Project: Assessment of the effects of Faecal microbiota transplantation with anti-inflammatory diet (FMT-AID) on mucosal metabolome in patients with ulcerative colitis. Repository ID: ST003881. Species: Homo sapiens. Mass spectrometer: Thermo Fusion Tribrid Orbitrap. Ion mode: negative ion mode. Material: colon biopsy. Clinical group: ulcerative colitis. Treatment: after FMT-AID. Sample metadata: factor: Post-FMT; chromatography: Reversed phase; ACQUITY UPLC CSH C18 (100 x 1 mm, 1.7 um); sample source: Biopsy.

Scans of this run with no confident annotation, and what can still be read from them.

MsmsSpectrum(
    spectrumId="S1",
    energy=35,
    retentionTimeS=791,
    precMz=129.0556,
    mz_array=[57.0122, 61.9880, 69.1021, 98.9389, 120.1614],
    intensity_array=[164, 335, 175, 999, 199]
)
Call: Tentative composition C6H9O3-. A better scan would help confirm this. Much of the strong signal is not assigned to this ion.

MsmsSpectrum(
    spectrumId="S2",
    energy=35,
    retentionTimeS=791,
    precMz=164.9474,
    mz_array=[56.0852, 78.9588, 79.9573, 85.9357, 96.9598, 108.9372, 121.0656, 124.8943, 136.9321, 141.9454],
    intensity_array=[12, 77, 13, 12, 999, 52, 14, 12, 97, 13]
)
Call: Likely inorganic or metal-containing ion. The spectrum may be mixed.

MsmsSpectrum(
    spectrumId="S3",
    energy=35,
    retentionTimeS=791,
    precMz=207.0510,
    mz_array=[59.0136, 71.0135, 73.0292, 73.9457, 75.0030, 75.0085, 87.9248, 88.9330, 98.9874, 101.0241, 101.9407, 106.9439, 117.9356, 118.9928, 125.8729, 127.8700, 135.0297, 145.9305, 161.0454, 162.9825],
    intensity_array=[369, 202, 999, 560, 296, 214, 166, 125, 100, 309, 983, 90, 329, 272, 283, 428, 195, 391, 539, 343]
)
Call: Ion formula C7H11O7-; adduct and structure open. Much of the strong signal is not assigned to this ion.

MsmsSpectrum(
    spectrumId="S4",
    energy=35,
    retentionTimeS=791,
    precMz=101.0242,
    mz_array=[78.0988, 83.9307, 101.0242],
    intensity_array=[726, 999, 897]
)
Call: Tentative composition C4H5O3-. A better scan would help confirm this. The spectrum may be mixed.

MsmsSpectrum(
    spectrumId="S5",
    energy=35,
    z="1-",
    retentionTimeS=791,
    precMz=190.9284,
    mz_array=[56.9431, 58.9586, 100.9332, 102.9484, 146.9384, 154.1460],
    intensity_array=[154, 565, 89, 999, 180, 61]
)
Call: Likely inorganic or metal-containing ion.

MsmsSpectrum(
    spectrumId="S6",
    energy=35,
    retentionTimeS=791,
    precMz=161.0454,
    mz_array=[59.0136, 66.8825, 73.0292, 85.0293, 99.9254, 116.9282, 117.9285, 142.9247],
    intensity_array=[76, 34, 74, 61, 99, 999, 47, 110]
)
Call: Likely inorganic or metal-containing ion. The spectrum may be mixed.

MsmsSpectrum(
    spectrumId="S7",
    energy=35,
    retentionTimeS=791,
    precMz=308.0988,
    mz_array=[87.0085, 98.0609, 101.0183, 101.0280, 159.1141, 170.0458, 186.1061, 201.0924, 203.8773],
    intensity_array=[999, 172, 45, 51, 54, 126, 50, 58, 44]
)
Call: [M-H]- of C11H19NO9; probably N-acetylneuraminate, CC(=O)NC1C(O)CC(O)(C(=O)O)OC1C(O)C(O)CO or a near isomer.
Possible structures for C11H19NO9 [M-H]- (probability): N-acetylneuraminate, CC(=O)NC1C(O)CC(O)(C(=O)O)OC1C(O)C(O)CO 39% | Aceneuramic acid, CC(=O)NC(C(O)CC(=O)C(=O)O)C(O)C(O)C(O)CO 8% | none of these 53%
Peaks: 87.0085 C3H3O3- | 98.0609 C5H8NO- | 170.0458 C7H8NO4-

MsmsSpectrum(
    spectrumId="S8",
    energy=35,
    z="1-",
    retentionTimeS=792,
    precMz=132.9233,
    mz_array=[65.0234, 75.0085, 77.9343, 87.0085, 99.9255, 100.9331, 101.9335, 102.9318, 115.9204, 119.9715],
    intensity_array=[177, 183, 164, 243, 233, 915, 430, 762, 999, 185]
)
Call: Likely inorganic or metal-containing ion.

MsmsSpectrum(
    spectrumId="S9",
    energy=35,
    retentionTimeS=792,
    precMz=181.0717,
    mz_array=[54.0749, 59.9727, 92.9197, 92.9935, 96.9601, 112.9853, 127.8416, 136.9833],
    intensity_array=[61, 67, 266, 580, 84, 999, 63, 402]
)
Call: Tentative composition C6H13O6-. Much of the strong signal is not assigned to this ion.

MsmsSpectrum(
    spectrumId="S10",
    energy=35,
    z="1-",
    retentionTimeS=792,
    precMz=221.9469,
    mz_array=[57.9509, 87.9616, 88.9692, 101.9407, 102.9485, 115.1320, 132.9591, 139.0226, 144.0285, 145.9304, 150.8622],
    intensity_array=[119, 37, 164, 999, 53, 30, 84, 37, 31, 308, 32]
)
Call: Likely inorganic or metal-containing ion.

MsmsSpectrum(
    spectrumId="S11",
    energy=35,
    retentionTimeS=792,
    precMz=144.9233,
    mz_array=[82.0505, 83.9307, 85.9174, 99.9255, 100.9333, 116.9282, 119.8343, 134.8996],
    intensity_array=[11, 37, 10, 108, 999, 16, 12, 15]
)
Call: Likely inorganic or metal-containing ion.

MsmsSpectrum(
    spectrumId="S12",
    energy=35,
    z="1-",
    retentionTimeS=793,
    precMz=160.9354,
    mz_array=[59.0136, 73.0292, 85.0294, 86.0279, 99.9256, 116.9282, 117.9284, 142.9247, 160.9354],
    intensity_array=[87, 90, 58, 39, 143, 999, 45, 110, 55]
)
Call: Likely inorganic or metal-containing ion. The spectrum may be mixed.

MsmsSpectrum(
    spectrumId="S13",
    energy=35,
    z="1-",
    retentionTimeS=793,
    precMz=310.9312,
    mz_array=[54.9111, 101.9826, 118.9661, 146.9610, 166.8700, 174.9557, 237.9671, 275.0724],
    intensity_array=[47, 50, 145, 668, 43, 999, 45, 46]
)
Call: Likely inorganic or metal-containing ion.

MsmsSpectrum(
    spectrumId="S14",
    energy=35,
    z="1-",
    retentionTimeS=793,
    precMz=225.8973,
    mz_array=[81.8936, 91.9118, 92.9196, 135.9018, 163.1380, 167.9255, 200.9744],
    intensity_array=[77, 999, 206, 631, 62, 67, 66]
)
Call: Likely inorganic or metal-containing ion.

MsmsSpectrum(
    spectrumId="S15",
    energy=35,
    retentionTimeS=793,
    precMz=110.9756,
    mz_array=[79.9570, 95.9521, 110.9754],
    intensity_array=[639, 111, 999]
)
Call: Likely Methyl bisulfate, COS(=O)(=O)O (CH4O4S, [M-H]-). Class: Organic sulfuric acids and derivatives. The spectrum may be mixed.
Possible structures for CH4O4S [M-H]- (probability): Methyl bisulfate, COS(=O)(=O)O 81% | none of these 19%

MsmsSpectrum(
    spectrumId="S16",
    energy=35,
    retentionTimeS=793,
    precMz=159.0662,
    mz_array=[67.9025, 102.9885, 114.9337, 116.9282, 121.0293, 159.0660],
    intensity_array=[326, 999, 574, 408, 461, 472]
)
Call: Ion formula C7H11O4-; adduct and structure open. A better scan would help confirm this. Much of the strong signal is not assigned to this ion.
